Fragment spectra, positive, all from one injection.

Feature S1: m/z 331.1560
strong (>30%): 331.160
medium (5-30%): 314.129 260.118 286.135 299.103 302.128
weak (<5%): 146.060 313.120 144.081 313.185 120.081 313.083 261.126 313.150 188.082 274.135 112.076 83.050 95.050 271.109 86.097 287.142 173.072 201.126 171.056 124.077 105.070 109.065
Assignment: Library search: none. Candidate ion formulas, none certain: C20H19N4O+ 0.66. The first would be C20H18N4O as [M+H]+. Assuming C20H19N4O+: fragment formulas: 314.129 C20H16N3O+, 302.128 C19H16N3O+, 286.135 C19H16N3+, 274.135 C18H16N3+, 260.118 C17H14N3+, 188.082 C10H10N3O+, 173.072 C10H9N2O+, 171.056 C10H7N2O+, 146.060 C9H8NO+, 144.081 C10H10N+, 124.077 C7H10NO+, 120.081 C8H10N+, 112.076 C6H10NO+, 109.065 C7H9O+, 105.070 C8H9+, 95.050 C6H7O+, 83.050 C5H7O+. Neutral losses: CH3NO to 286.135. RT 3.0 min.

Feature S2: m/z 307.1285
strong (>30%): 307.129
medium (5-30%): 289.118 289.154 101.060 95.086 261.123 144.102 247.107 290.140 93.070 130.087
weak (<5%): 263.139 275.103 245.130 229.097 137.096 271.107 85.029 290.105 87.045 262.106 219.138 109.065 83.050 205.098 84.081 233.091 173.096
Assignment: C15H19N2O5+; most likely C15H18N2O5 as [M+H]+. No structure assigned. (p = 0.83). RT 3.0 min.
Chance of each structure for C15H18N2O5 [M+H]+: CC(O)C(NC(Cc1c[nH]c2ccccc12)C(=O)O)C(=O)O 15% | O=C(O)CCC(NCCc1c[nH]c2ccc(O)cc12)C(=O)O (in silico) 12% | Carbobenzoxyglycyl-proline, O=C(NCC(=O)N1CCCC1C(=O)O)OCc1ccccc1 4% | not listed 69%
Peak assignments: 83.050: C5H7O+ | 84.081: C5H10N+ | 85.029: C4H5O2+ | 87.045: C4H7O2+ | 93.070: C7H9+ | 95.086: C7H11+ | 101.060: C5H9O2+ | 109.065: C7H9O+ | 130.087: C6H12NO2+ | 137.096: C9H13O+ | 144.102: C7H14NO2+ | 205.098: C11H13N2O2+ | 219.138: C14H19O2+ (CN2O3 lost) | 229.097: C13H13N2O2+ (C2H6O3 lost) | 261.123: C14H17N2O3+ (CH2O2 lost) | 263.139: C14H19N2O3+ (CO2 lost) | 275.103: C14H15N2O4+ (CH4O lost) | 289.118: C15H17N2O4+ (H2O lost) | 307.129: C15H19N2O5+ precursor

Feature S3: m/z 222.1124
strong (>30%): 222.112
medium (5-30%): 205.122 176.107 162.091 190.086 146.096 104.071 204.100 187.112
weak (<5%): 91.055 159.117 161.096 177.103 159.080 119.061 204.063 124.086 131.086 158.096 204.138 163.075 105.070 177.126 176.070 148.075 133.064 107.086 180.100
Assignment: C12H16NO3+; most likely C12H15NO3 as [M+H]+. No structure assigned. (p = 0.87). RT 3.0 min.
Peak assignments: 91.055: C7H7+ | 104.071: C4H10NO2+ | 105.070: C8H9+ | 107.086: C8H11+ | 131.086: C10H11+ (C2H5NO3 lost) | 133.064: C9H9O+ (C3H7NO2 lost) | 146.096: C10H12N+ (C2H4O3 lost) | 148.075: C9H10NO+ (C3H6O2 lost) | 158.096: C11H12N+ (CH2O2 + H2O lost) | 159.080: C11H11O+ (CH5NO2 lost) | 162.091: C10H12NO+ (C2H4O2 lost) | 176.070: C10H10NO2+ (C2H6O lost) | 176.107: C11H14NO+ (CH2O2 lost) | 190.086: C11H12NO2+ (CH4O lost) | 222.112: C12H16NO3+ precursor

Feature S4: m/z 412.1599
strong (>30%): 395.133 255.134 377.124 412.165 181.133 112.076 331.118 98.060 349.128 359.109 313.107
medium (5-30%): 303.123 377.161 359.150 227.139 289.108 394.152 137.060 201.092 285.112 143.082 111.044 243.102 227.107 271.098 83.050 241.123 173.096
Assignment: Ion formula C19H26NO9+; adduct and structure open. (p = 1.00). RT 3.0 min.
Peak assignments: 83.050: C5H7O+ | 111.044: C6H7O2+ | 137.060: C8H9O2+ | 201.092: C13H13O2+ | 227.107: C15H15O2+ | 241.123: C16H17O2+ | 243.102: C15H15O3+ | 271.098: C16H15O4+ | 285.112: C17H17O4+ | 289.108: C16H17O5+ | 303.123: C17H19O5+ | 313.107: C18H17O5+ (CH9NO4 lost) | 331.118: C18H19O6+ (CH7NO3 lost) | 349.128: C18H21O7+ (CH5NO2 lost) | 377.124: C19H21O8+ (H2O + NH3 lost) | 412.165: C19H26NO9+ precursor

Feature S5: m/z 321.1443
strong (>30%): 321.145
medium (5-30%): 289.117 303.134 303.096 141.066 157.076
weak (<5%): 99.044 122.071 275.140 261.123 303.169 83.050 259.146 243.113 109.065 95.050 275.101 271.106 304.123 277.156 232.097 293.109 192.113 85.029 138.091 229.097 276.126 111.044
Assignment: Ion formula C16H21N2O5+; adduct and structure open. (p = 1.00). RT 3.1 min.
Peak assignments: 83.050: C5H7O+ | 85.029: C4H5O2+ | 95.050: C6H7O+ | 99.044: C5H7O2+ | 109.065: C7H9O+ | 111.044: C6H7O2+ | 138.091: C8H12NO+ | 141.066: C6H9N2O2+ | 157.076: C10H9N2+ | 232.097: C13H14NO3+ (C3H7NO2 lost) | 243.113: C14H15N2O2+ (C2H6O3 lost) | 275.140: C15H19N2O3+ (CH2O2 lost) | 277.156: C15H21N2O3+ (CO2 lost) | 303.134: C16H19N2O4+ (H2O lost) | 321.145: C16H21N2O5+ precursor

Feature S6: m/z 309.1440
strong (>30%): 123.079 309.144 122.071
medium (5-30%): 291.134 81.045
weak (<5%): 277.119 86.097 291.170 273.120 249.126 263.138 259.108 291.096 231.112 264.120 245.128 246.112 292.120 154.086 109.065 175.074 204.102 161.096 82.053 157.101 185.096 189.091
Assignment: Ion formula C15H21N2O5+; adduct and structure open. This scan alone may not settle the call. RT 3.1 min.

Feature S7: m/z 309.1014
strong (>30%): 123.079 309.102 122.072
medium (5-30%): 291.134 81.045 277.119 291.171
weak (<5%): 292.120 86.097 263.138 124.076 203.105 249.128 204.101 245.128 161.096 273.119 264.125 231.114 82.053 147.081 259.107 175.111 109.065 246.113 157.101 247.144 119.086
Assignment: Best ion formula, uncertain: C13H17N4O3S+. (p = 0.66). RT 3.1 min.
Chance of each structure: cycotiamine, CC(=C1CCOC(=O)S1)N(C=O)Cc1cnc(C)nc1N as [M+H]+ 30% | Cc1ncc(C[n+]2csc(CCOC(=O)O)c2C)c(N)n1 as [M]+ (in silico) 6% | not listed 64%
Peak assignments: 81.045: C4H5N2+ | 86.097: C5H12N+ | 122.072: C6H8N3+ | 309.102: C13H17N4O3S+ precursor

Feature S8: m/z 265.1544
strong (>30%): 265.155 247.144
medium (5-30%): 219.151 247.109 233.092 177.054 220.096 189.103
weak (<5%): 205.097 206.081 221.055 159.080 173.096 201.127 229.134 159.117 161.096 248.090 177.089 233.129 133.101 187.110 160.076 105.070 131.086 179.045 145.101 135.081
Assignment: Best ion formula, uncertain: C14H21N2O3+. (p = 0.89). RT 3.2 min.
Peak assignments: 105.070: C8H9+ | 131.086: C10H11+ | 159.080: C11H11O+ | 160.076: C10H10NO+ | 177.054: C10H9O3+ (C4H12N2 lost) | 179.045: C8H7N2O3+ (C6H14 lost) | 189.103: C11H13N2O+ (C3H8O2 lost) | 205.097: C11H13N2O2+ (C3H8O lost) | 206.081: C11H12NO3+ (C3H9N lost) | 220.096: C12H14NO3+ (C2H7N lost) | 229.134: C14H17N2O+ (2 H2O lost) | 233.129: C13H17N2O2+ (CH4O lost) | 247.144: C14H19N2O2+ (H2O lost) | 265.155: C14H21N2O3+ precursor

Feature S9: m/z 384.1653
strong (>30%): 349.129 367.139 303.123 331.118 321.134
medium (5-30%): 285.113 275.128 215.107 367.100 366.159 257.118 261.111 243.101 313.107 331.155 173.096 99.044 289.107 111.045 349.165 349.091 109.065 187.112 241.122 189.092 229.123 231.139 307.118
Assignment: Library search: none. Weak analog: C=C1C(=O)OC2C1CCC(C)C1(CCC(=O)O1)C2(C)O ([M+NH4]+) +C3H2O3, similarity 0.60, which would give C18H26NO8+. Candidate ion formulas, none certain: C18H26NO8+ 0.90. The first would be C18H22O8 as [M+NH4]+. Assuming C18H26NO8+: fragment formulas: 367.139 C18H23O8+, 349.129 C18H21O7+, 331.118 C18H19O6+, 321.134 C17H21O6+, 313.107 C18H17O5+, 307.118 C16H19O6+, 303.123 C17H19O5+, 289.107 C16H17O5+, 285.113 C17H17O4+, 275.128 C16H19O4+, 257.118 C16H17O3+, 243.101 C15H15O3+, 241.122 C16H17O2+, 231.139 C15H19O2+, 229.123 C15H17O2+, 215.107 C14H15O2+, 189.092 C12H13O2+, 111.045 C6H7O2+, 109.065 C7H9O+, 99.044 C5H7O2+. Neutral losses: NH3 to 367.139, H2O + NH3 to 349.129. RT 3.2 min.

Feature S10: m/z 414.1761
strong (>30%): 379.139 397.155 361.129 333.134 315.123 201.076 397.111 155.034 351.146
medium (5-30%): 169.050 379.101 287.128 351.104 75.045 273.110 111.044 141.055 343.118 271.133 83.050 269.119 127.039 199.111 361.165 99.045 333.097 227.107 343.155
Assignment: C19H28NO9+; most likely C19H24O9 as [M+NH4]+. No structure assigned. (p = 0.90). RT 3.3 min.
Peak assignments: 75.045: C3H7O2+ | 83.050: C5H7O+ | 99.045: C5H7O2+ | 111.044: C6H7O2+ | 127.039: C6H7O3+ | 141.055: C7H9O3+ | 155.034: C7H7O4+ | 169.050: C8H9O4+ | 201.076: C9H13O5+ | 227.107: C15H15O2+ | 269.119: C17H17O3+ | 271.133: C17H19O3+ | 287.128: C17H19O4+ | 315.123: C18H19O5+ (CH9NO4 lost) | 333.097: C17H17O7+ (C2H11NO2 lost) | 333.134: C18H21O6+ (CH7NO3 lost) | 343.118: C19H19O6+ (H9NO3 lost) | 351.146: C18H23O7+ (CH5NO2 lost) | 361.129: C19H21O7+ (2 H2O + NH3 lost) | 379.139: C19H23O8+ (H2O + NH3 lost)

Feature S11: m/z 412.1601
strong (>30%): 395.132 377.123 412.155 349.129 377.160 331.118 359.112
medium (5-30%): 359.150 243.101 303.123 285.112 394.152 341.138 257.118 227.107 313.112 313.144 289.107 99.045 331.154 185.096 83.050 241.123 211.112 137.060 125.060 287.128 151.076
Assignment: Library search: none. No confident formula. Neutral losses: H2O to 394.152, H2O + NH3 to 377.123. Fragments with one fitting formula: 125.060 C7H9O2+, 99.045 C5H7O2+, 83.050 C5H7O+. RT 3.3 min.

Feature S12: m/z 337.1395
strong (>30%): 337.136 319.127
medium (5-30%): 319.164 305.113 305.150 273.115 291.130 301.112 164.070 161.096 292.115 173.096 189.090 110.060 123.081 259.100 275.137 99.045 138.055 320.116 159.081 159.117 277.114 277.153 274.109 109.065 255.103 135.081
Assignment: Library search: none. No confident formula. Neutral losses: CH4O to 305.113. Fragments with one fitting formula: 138.055 C7H8NO2+, 110.060 C6H8NO+, 109.065 C7H9O+, 99.045 C5H7O2+. RT 3.3 min.

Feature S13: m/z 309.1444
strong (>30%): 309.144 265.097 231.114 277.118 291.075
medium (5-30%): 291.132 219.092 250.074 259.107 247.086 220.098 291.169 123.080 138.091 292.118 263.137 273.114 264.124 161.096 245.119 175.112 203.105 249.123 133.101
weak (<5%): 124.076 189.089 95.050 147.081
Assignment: Ion formula C15H21N2O5+; adduct and structure open. This scan alone may not settle the call. RT 3.3 min.

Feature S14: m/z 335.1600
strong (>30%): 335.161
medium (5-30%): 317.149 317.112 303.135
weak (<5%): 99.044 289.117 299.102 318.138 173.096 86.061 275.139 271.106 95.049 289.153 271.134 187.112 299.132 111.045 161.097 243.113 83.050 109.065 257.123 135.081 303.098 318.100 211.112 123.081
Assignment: C17H23N2O5+; most likely C17H22N2O5 as [M+H]+. No structure assigned. (p = 0.76). RT 3.3 min.
Peak assignments: 83.050: C5H7O+ | 86.061: C4H8NO+ | 95.049: C6H7O+ | 99.044: C5H7O2+ | 109.065: C7H9O+ | 111.045: C6H7O2+ | 211.112: C15H15O+ | 243.113: C14H15N2O2+ (C3H8O3 lost) | 275.139: C15H19N2O3+ (C2H4O2 lost) | 303.135: C16H19N2O4+ (CH4O lost) | 317.149: C17H21N2O4+ (H2O lost) | 335.161: C17H23N2O5+ precursor

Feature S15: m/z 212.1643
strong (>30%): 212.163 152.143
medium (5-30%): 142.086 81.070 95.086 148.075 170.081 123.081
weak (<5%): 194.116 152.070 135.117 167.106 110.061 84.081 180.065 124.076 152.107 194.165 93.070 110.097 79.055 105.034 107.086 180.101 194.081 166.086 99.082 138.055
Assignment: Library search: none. Candidate ion formulas, none certain: C12H22NO2+ 0.87. Assuming C12H22NO2+: fragment formulas: 167.106 C10H15O2+, 152.143 C10H18N+, 142.086 C7H12NO2+, 135.117 C10H15+, 110.061 C6H8NO+, 95.086 C7H11+, 81.070 C6H9+. Neutral losses: C2H4O2 to 152.143. RT 3.4 min.

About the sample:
Source given for the study: environmental samples
Acquired on: Q Exactive
Preparation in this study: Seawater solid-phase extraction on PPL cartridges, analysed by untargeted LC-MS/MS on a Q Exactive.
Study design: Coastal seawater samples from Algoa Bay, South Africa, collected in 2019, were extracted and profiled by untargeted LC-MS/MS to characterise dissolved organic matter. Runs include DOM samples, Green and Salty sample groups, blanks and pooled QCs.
Extract: PPL solid-phase extraction
Material: coastal sea water DOM
Title: Coastla Survey from Algoa Bay South Africa
